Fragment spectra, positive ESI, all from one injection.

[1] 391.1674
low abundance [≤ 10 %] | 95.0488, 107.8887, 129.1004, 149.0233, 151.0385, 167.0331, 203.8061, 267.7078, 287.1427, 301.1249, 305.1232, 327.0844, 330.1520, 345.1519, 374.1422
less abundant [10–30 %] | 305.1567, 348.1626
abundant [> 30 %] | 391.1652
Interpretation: Candidate ion formulas, none certain: C20H27N2O4S+ (83% of fragment height). If C20H27N2O4S+: main product ions: 374.1422 C20H24NO4S+, 348.1626 C19H26NO3S+, 330.1520 C19H24NO2S+, 305.1567 C18H25O2S+, 301.1249 C18H21O2S+, 287.1427 C13H23N2O3S+, 167.0331 C8H7O4+, 151.0385 C8H7O3+, 149.0233 C8H5O3+, 95.0488 C6H7O+. Neutral losses: NH3 to 374.1422, HNCO to 348.1626. RT 140 s.

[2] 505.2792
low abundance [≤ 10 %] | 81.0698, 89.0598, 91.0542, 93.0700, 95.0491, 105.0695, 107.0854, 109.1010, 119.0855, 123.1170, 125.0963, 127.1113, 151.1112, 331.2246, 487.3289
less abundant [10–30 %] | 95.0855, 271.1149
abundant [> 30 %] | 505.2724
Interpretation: Small ions: 125.0963 C8H13O+, 123.1170 C9H15+, 119.0855 C9H11+, 109.1010 C8H13+, 107.0854 C8H11+, 105.0695 C8H9+, 95.0855 C7H11+, 95.0491 C6H7O+, 93.0700 C7H9+, 91.0542 C7H7+, 89.0598 C4H9O2+, 81.0698 C6H9+. Possible markers: 91.0542 (benzyl or tropylium), 89.0598 (polyethylene glycol unit). RT 366 s.

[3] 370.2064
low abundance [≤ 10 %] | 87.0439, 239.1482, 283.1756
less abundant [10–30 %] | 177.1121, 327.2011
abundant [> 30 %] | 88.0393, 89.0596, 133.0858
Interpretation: Ion C15H32NO9+, likely [M+H]+ of C15H31NO9; structure open. RT 144 s.
Candidates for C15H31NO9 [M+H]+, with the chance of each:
NC(=O)OCCOCCOCCOCCOCCOCCOCCO (in silico): 0.19
something else: 0.81
Assigned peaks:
88.0393 C3H6NO2+
89.0596 C4H9O2+
133.0858 C6H13O3+
177.1121 C8H17O4+ loss of C7H15NO5
327.2011 C14H31O8+ loss of HNCO

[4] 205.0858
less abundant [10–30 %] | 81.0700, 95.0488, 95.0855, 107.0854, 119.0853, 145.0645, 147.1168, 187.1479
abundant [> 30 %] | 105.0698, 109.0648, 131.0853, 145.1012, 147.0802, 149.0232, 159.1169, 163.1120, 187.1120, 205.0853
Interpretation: Tentative composition C12H13O3+. RT 258 s.
Assigned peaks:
81.0700 C6H9+ loss of C6H4O3
95.0488 C6H7O+ loss of C6H6O2
105.0698 C8H9+ loss of C4H4O3
107.0854 C8H11+ loss of C4H2O3
109.0648 C7H9O+ loss of C5H4O2
119.0853 C9H11+ loss of C3H2O3
131.0853 C10H11+ loss of C2H2O3
145.0645 C10H9O+ loss of C2H4O2
147.0802 C10H11O+ loss of C2H2O2
149.0232 C8H5O3+ loss of C4H8
205.0853 precursor

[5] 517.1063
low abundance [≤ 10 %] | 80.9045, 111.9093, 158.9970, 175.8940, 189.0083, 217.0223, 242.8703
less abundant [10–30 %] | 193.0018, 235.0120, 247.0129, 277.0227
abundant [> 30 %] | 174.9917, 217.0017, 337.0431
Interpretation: Neutral losses: C6H12O6 to 337.0431, C12H20O10 to 193.0018. RT 24 s.

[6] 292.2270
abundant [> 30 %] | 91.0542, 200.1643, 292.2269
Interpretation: Ion C18H30NO2+, likely [M+H]+ of C18H29NO2; structure open. RT 199 s.
Assigned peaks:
91.0542 C7H7+
200.1643 C11H22NO2+ loss of C7H8
292.2269 precursor

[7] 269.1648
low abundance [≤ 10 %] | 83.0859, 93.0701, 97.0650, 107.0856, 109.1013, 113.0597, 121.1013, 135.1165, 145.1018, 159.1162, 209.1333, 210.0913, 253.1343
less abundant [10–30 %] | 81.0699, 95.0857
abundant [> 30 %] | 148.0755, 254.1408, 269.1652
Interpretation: Tentatively Michler`s ketone, CN(C)c1ccc(C(=O)c2ccc(N(C)C)cc2)cc1 (C17H20N2O, [M+H]+). This scan alone may not settle the call. RT 314 s.
Candidates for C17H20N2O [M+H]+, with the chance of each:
Michler`s ketone, CN(C)c1ccc(C(=O)c2ccc(N(C)C)cc2)cc1: 0.68
something else: 0.32
Assigned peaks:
81.0699 C6H9+ loss of C11H12N2O
83.0859 C6H11+ loss of C11H10N2O
93.0701 C7H9+ loss of C10H12N2O
95.0857 C7H11+ loss of C10H10N2O
97.0650 C6H9O+ loss of C11H12N2
107.0856 C8H11+ loss of C9H10N2O
109.1013 C8H13+ loss of C9H8N2O
121.1013 C9H13+ loss of C8H8N2O
135.1165 C10H15+ loss of C7H6N2O
145.1018 C11H13+ loss of C6H8N2O
148.0755 C9H10NO+ loss of C8H11N
159.1162 C12H15+ loss of C5H6N2O
210.0913 C14H12NO+ loss of C3H9N
253.1343 C16H17N2O+ loss of CH4
254.1408 C16H18N2O+•
269.1652 precursor

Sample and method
Organism listed for the study: Homo sapiens
Instrument: Q Exactive
Dataset: Homechem LCMS data
Repository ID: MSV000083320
